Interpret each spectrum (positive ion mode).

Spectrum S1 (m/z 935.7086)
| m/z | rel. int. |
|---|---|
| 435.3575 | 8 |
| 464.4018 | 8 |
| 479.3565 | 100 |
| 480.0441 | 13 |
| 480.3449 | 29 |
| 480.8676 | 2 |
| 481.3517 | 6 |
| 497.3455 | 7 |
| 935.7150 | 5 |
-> Tentative composition C60H96NaO6+. This scan alone may not settle the call. Eluted at 424 s.

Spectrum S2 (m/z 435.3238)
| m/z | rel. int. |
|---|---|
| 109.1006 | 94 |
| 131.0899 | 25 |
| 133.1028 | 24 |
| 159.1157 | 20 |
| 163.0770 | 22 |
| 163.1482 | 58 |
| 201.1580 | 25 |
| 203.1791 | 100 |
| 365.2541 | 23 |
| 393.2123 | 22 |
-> [M+Na]+ of C28H44O2; best candidate, uncertain: 1alpha-hydroxyvitamin D2, C=C1C(=CC=C2CCCC3(C)C2CCC3C(C)C=CC(C)C(C)C)CC(O)CC1O. Class: Steroids and steroid derivatives. Estimated probability 0.53. Eluted at 424 s.
Chance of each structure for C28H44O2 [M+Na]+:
- 0.53 1alpha-hydroxyvitamin D2, C=C1C(=CC=C2CCCC3(C)C2CCC3C(C)C=CC(C)C(C)C)CC(O)CC1O
- 0.47 none of these
Fragment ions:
- 109.1006: C8H13+
- 159.1157: C12H15+
- 163.1482: C12H19+
- 203.1791: C15H23+

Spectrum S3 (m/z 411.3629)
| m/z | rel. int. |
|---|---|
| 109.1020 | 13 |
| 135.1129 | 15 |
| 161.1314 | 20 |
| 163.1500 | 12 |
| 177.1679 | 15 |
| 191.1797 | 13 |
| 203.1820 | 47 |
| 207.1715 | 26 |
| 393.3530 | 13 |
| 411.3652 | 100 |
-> Ion formula C29H47O+; adduct and structure open. Eluted at 426 s.

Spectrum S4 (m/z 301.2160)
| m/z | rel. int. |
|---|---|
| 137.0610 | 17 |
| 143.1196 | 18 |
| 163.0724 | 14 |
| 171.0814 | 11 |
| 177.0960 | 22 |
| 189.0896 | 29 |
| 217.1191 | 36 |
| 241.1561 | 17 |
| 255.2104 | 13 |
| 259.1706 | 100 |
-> Likely formula C20H28O2 ([M+H]+, ion C20H29O2+). This scan alone may not settle the call. Estimated probability 0.76. Eluted at 427 s.
Chance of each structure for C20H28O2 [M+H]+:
- 0.28 Sugiol, CC(C)c1cc2c(cc1O)C1(C)CCCC(C)(C)C1CC2=O
- 0.11 Villosin, C=C1CCC2C(C)(C)CCCC2(C)C1C=CC1=CCOC1=O
- 0.03 CC(C)c1ccc2c(c1O)C(=O)CC1C(C)(C)CCCC21C
- 0.58 none of these
Fragment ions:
- 171.0814: C12H11O+
- 189.0896: C12H13O2+
- 241.1561: C17H21O+ loss of C3H8O
- 255.2104: C19H27+ loss of CH2O2
- 259.1706: C17H23O2+ loss of C3H6

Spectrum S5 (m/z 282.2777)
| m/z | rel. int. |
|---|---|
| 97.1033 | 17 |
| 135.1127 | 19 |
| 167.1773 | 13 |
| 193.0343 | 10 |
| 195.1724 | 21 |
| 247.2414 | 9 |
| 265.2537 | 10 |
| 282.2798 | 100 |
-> Ion formula C18H36NO+; adduct and structure open. Eluted at 431 s.

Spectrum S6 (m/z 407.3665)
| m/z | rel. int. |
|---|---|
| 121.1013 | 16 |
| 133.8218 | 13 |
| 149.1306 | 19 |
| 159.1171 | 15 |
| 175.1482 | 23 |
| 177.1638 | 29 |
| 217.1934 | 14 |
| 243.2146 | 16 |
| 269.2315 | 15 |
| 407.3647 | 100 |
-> Tentative composition C30H47+. This scan alone may not settle the call. Estimated probability 0.69. Eluted at 432 s.
Fragment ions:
- 121.1013: C9H13+
- 159.1171: C12H15+
- 175.1482: C13H19+
- 177.1638: C13H21+
- 217.1934: C16H25+
- 407.3647: C30H47+ (precursor)

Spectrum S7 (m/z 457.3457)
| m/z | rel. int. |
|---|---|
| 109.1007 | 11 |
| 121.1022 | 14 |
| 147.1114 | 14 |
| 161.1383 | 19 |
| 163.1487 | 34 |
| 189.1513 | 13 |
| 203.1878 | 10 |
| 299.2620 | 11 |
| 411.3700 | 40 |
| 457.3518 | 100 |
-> Small ions: 163.1487 C12H19+, 161.1383 C6H17N4O+, 147.1114 C6H15N2O2+, 121.1022 C9H13+. Eluted at 432 s.

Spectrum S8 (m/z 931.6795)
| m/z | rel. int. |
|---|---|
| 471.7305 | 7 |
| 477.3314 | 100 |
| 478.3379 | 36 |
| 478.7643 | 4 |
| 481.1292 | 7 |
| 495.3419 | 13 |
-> Tentative composition C60H92NaO6+. Another ion of the same compound would help confirm this. Estimated probability 0.63. Eluted at 443 s.

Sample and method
Organism or sample type: Rosmarinus officinalis
Acquired on: Maxis II qTOF
Sample metadata: material: flower; setting: plant zone 4; method: Maxis II qTOF
Title: Rosmarinus officinalis - Rosemary plant - 3D molecular cartography
Keywords: Rosmary, 3d molecular cartography
MassIVE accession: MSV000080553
